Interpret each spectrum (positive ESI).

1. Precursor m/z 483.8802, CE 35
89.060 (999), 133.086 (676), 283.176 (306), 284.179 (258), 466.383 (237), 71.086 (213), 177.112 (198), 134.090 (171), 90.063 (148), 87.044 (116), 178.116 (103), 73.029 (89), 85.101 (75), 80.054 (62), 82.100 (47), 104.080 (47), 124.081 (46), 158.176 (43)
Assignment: Low-mass fragments fit 133.086 C6H13O3+, 89.060 C4H9O2+, 87.044 C4H7O2+, 85.101 C6H13+, 73.029 C3H5O2+, 71.086 C5H11+. The spectrum may be mixed. Observed at 14.7 min.

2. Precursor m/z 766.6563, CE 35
493.390 (999, C30H53O5+), 467.374 (780, C28H51O5+), 577.520 (712, C37H69O4+), 109.101 (259, C8H13+), 467.410 (145, C29H55O4+), 95.086 (143, C7H11+), 622.935 (118), 289.693 (117), 652.762 (112), 466.360 (105), 275.005 (104), 448.422 (95), 114.845 (69), 91.015 (59), 109.916 (57), 107.877 (56)
Assignment: Best ion formula, uncertain: C46H88NO7+. Observed at 14.7 min.

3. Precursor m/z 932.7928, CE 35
615.500 (999, C39H67O5+), 603.537 (954, C39H71O4+), 599.506 (391, C39H67O4+), 277.216 (230, C18H29O2+), 95.086 (224, C7H11+), 881.763 (186), 121.101 (177), 601.520 (169, C39H69O4+), 261.222 (166, C18H29O+), 617.514 (146, C39H69O5+), 605.546 (140), 339.290 (121, C21H39O3+), 107.086 (121, C8H11+), 575.504 (118, C37H67O4+), 358.923 (115), 109.101 (109, C8H13+), 504.859 (105), 133.086 (101)
Assignment: Ion C57H106NO8+, likely [M+NH4]+ of C57H102O8; structure open. Confidence 0.92. Observed at 14.7 min.

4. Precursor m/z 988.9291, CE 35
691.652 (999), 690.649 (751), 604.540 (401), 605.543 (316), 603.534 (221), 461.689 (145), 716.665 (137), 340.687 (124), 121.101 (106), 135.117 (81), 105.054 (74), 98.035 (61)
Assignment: Composition C63H122NO6+; not identified further. Observed at 14.7 min.

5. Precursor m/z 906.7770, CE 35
605.551 (999, C39H73O4+), 906.767 (906, precursor), 577.523 (851), 589.484 (645, C37H65O5+), 615.497 (639), 261.221 (473, C18H29O+), 95.086 (420, C7H11+), 133.086 (393), 223.165 (372), 215.111 (330), 101.860 (217)
Assignment: Best ion formula, uncertain: C55H104NO8+. Observed at 14.7 min.

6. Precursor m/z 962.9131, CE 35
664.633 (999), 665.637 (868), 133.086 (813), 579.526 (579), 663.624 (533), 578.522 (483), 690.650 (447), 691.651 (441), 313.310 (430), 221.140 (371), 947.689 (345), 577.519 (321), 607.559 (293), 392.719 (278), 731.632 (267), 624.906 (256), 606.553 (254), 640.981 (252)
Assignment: Composition C61H120NO6+; not identified further. Observed at 14.7 min.

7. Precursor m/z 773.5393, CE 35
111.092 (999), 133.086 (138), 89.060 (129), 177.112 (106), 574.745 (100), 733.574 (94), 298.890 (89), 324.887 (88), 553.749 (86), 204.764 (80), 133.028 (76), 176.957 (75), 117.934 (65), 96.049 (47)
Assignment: Low-mass fragments fit 133.086 C6H13O3+, 111.092 C6H11N2+, 89.060 C4H9O2+. Observed at 14.7 min.

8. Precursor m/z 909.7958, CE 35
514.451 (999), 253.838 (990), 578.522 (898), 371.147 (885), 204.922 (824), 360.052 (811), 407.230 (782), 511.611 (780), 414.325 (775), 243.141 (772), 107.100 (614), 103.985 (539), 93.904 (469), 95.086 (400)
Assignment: Best ion formula, uncertain: C59H105O6+. Another ion of the same compound would help confirm this. Much of the strong signal is not assigned to this ion. Observed at 14.7 min.

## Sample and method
Source: Homo sapiens
Instrument: Obitrap ID-X Tribrid
Clinical group: deceased body donor
Decomposition stage: Fresh
Time: 2-10 days (fresh, pre-placement)
Method: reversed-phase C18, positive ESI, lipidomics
Material: tibial bone
Data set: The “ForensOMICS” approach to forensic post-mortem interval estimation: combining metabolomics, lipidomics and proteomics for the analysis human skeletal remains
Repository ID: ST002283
